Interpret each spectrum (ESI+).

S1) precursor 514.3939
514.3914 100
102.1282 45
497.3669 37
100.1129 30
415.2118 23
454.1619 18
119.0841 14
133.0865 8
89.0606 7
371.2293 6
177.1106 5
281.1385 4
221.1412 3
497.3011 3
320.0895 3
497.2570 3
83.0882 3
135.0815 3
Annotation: Tentative composition C25H56NO9+. The call may need more than this one scan. RT 53 s.
Fragment ions: 514.3914 C25H56NO9+ (precursor) | 497.3669 C25H53O9+ (loss of NH3) | 371.2293 C16H35O9+ (loss of C9H21N) | 133.0865 C6H13O3+

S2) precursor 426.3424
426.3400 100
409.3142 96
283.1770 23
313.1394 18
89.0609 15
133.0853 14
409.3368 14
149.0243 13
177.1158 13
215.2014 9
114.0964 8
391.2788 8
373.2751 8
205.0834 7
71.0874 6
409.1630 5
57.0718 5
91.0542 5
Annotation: Likely formula C21H44O7 ([M+NH4]+, ion C21H48NO7+). Likely class: Organooxygen compounds. RT 58 s.
Candidates for C21H44O7 [M+NH4]+, with the chance of each: CCCCCCCCCOCCOCCOCCOCCOCCOCCO 0.45 | not listed 0.55
Fragment ions: 426.3400 C21H48NO7+ (precursor) | 409.3142 C21H45O7+ (loss of NH3) | 215.2014 C13H27O2+ | 133.0853 C6H13O3+ | 91.0542 C7H7+

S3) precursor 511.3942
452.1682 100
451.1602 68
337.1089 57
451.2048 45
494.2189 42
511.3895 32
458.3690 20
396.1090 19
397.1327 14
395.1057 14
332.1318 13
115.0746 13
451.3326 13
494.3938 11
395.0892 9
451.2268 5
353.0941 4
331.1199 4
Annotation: Ion formula C25H55N2O8+; adduct and structure open. This ion alone may not settle the call. Much of the strong signal is not assigned to this ion. RT 59 s.

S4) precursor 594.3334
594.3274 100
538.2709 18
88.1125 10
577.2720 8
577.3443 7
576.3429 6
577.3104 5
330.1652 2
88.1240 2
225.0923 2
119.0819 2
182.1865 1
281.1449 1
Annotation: Neutral losses: C4H8 to 538.2709. Low-mass fragments fit 88.1125 C5H14N+. No confident formula. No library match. RT 59 s.

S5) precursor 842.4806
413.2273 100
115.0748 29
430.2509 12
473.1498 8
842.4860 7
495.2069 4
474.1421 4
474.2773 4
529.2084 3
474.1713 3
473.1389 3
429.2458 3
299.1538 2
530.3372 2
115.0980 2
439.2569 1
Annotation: Likely formula C18H37O8P ([2M+NH4]+, ion C36H78NO16P2+). This ion alone may not settle the call. RT 59 s.
Fragment ions: 842.4860 C36H78NO16P2+ (precursor) | 115.0748 C6H11O2+

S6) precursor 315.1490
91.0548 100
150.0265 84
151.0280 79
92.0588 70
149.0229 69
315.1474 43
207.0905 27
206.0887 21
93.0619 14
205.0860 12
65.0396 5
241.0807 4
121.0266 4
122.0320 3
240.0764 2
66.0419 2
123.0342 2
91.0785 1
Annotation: Tentative composition C19H21O4+. What was isolated is the M+2 isotope of that ion. RT 63 s.

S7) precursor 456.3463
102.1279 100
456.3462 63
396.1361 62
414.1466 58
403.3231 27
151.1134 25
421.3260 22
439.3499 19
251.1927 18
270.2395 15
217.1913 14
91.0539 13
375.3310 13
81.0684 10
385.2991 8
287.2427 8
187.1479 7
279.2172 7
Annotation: Tentative composition C29H46NO3+. RT 68 s.

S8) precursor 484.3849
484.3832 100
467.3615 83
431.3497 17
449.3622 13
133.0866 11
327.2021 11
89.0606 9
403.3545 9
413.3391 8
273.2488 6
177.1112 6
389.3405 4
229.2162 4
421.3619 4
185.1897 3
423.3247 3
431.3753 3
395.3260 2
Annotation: Tentative composition C24H54NO8+. RT 68 s.

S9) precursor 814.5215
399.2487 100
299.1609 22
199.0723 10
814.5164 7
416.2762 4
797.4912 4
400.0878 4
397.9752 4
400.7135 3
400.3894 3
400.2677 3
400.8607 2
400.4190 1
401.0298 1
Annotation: Tentatively Tri(butoxyethyl)phosphate, CCCCOCCOP(=O)(OCCOCCCC)OCCOCCCC (C18H39O7P, [2M+NH4]+). This ion alone may not settle the call. RT 69 s.
Fragment ions: 814.5164 C36H82NO14P2+ (precursor) | 416.2762 C18H43NO7P+ | 399.2487 C18H40O7P+ | 299.1609 C12H28O6P+ | 199.0723 C6H16O5P+

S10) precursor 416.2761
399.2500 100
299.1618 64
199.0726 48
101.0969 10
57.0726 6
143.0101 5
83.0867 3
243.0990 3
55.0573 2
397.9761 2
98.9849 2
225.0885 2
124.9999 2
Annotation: Likely Tri(butoxyethyl)phosphate, CCCCOCCOP(=O)(OCCOCCCC)OCCOCCCC (C18H39O7P, [M+NH4]+). Likely class: Organic phosphoric acids and derivatives. RT 70 s.
Candidates for C18H39O7P [M+NH4]+, with the chance of each: Tri(butoxyethyl)phosphate, CCCCOCCOP(=O)(OCCOCCCC)OCCOCCCC 0.79 | tris[2-(2-methylpropoxy)ethyl] phosphate, CC(C)COCCOP(=O)(OCCOCC(C)C)OCCOCC(C)C 0.08 | not listed 0.13
Fragment ions: 399.2500 C18H40O7P+ (loss of NH3) | 299.1618 C12H28O6P+ (*OP(=O)(OCCOCCCC)OCCOCCCC) | 199.0726 C6H16O5P+ | 143.0101 C2H8O5P+ | 101.0969 C6H13O+ (*CCOCCCC)

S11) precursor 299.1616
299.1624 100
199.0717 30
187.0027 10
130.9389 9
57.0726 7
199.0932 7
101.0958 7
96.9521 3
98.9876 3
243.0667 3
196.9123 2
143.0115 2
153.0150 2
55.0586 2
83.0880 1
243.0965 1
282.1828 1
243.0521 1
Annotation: Tentative composition C12H28O6P+. Possibly formed in the source. RT 73 s.

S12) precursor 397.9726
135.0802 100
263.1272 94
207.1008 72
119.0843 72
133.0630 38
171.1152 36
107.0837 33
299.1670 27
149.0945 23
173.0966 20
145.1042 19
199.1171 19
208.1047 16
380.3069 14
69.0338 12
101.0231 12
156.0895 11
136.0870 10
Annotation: Low-mass fragments fit 101.0231 C4H5O3+, 69.0338 C4H5O+. No confident formula. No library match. RT 73 s.

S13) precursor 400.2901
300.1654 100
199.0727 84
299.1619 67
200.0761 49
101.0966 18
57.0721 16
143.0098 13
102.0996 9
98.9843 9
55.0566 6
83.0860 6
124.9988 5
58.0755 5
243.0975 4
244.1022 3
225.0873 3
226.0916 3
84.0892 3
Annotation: Low-mass fragments fit 101.0966 C6H13O+, 83.0860 C6H11+. No confident formula. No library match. RT 73 s.

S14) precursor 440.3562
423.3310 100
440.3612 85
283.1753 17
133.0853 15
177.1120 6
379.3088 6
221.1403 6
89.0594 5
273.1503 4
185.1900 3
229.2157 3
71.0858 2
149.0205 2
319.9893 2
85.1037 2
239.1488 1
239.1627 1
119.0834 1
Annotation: Neutral losses: NH3 to 423.3310. Low-mass fragments fit 89.0594 C4H9O2+. No confident formula. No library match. RT 75 s.

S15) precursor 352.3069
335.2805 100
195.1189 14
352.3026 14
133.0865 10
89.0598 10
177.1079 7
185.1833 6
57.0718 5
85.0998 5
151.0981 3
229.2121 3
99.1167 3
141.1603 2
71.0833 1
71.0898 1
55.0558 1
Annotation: Neutral losses: NH3 to 335.2805. Low-mass fragments fit 133.0865 C6H13O3+, 89.0598 C4H9O2+. No confident formula. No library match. RT 78 s.

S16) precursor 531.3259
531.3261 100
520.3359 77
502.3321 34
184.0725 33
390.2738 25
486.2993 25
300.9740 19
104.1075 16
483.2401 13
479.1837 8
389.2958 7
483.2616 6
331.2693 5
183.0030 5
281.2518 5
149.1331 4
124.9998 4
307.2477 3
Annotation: Low-mass fragments fit 149.1331 C11H17+, 104.1075 C5H14NO+. No confident formula. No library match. RT 81 s.

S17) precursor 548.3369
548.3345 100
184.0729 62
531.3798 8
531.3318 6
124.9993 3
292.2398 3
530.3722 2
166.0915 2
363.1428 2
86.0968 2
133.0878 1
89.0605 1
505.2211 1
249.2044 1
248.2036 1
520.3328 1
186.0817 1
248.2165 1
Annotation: Tentative composition C27H51NO8P+. This scan alone may not settle the call. RT 81 s.
Fragment ions: 548.3345 C27H51NO8P+ (precursor) | 531.3318 C27H50NO7P+• | 184.0729 C5H15NO4P+ | 124.9993 C2H6O4P+

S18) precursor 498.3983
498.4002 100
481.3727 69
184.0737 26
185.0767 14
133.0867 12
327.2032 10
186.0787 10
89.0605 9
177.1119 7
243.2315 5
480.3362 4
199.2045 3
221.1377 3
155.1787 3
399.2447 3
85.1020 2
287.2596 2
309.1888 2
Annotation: Neutral losses: NH3 to 481.3727. Low-mass fragments fit 133.0867 C6H13O3+, 89.0605 C4H9O2+. No confident formula. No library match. RT 83 s.

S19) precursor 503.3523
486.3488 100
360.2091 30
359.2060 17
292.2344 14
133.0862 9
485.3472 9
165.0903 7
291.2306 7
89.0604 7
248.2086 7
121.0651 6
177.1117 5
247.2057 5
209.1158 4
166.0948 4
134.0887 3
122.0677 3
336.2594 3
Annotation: Low-mass fragments fit 133.0862 C6H13O3+, 121.0651 C8H9O+, 89.0604 C4H9O2+. No confident formula. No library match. RT 88 s.

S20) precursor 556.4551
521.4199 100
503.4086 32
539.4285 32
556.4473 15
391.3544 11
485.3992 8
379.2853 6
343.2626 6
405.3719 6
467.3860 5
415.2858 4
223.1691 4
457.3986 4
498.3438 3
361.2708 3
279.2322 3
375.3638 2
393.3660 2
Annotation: Tentative composition C32H62NO6+. RT 89 s.
Candidates for C32H58O6 [M+NH4]+, with the chance of each: 13,20-dioxodotriacontanedioic acid, O=C(O)CCCCCCCCCCCC(=O)CCCCCCC(=O)CCCCCCCCCCCC(=O)O 0.34 | not listed 0.66
Fragment ions: 539.4285 C32H59O6+ (loss of NH3) | 521.4199 C32H57O5+ (loss of H2O + NH3) | 503.4086 C32H55O4+ (loss of 2 H2O + NH3) | 485.3992 C32H53O3+ (loss of H9NO3) | 467.3860 C32H51O2+ (loss of H11NO4) | 405.3719 C27H49O2+ (loss of C5H13NO4)

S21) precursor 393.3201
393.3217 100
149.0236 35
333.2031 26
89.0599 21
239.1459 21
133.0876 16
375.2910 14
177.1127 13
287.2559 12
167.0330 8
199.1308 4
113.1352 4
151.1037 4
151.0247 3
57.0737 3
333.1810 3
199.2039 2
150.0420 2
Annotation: Tentative composition C21H45O6+. RT 91 s.

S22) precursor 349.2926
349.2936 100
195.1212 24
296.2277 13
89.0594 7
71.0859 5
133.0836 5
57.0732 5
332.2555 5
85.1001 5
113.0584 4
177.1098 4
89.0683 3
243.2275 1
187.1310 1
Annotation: Low-mass fragments fit 89.0594 C4H9O2+, 71.0859 C5H11+. No confident formula. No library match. RT 93 s.

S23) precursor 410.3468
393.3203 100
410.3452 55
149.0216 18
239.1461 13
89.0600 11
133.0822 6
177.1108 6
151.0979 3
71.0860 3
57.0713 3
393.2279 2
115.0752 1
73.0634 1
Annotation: Neutral losses: NH3 to 393.3203. Low-mass fragments fit 89.0600 C4H9O2+. Candidate ion formulas, none certain: C25H48NOS+, score 0.14. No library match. RT 94 s.

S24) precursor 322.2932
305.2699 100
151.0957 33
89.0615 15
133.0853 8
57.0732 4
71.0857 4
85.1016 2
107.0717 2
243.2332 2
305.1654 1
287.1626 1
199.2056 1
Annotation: Tentatively 2-[2-(2-undecoxyethoxy)ethoxy]ethanol, CCCCCCCCCCCOCCOCCOCCO or a related isomer (C17H36O4, [M+NH4]+). Likely class: Organooxygen compounds. RT 96 s.
Candidates for C17H36O4 [M+NH4]+, with the chance of each: 2-[2-(2-undecoxyethoxy)ethoxy]ethanol, CCCCCCCCCCCOCCOCCOCCO 0.67 | not listed 0.33
Fragment ions: 305.2699 C17H37O4+ (loss of NH3) | 151.0957 C6H15O4+ (loss of C11H25N)

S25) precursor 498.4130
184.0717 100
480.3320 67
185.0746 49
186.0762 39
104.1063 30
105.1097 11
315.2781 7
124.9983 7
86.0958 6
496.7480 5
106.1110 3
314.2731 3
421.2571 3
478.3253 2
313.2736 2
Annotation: Low-mass fragments fit 104.1063 C5H14NO+, 86.0958 C5H12N+. No confident formula. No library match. RT 99 s.

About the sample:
Sample origin: Homo sapiens
Sample metadata: clinical group: control; material: plasma
Study: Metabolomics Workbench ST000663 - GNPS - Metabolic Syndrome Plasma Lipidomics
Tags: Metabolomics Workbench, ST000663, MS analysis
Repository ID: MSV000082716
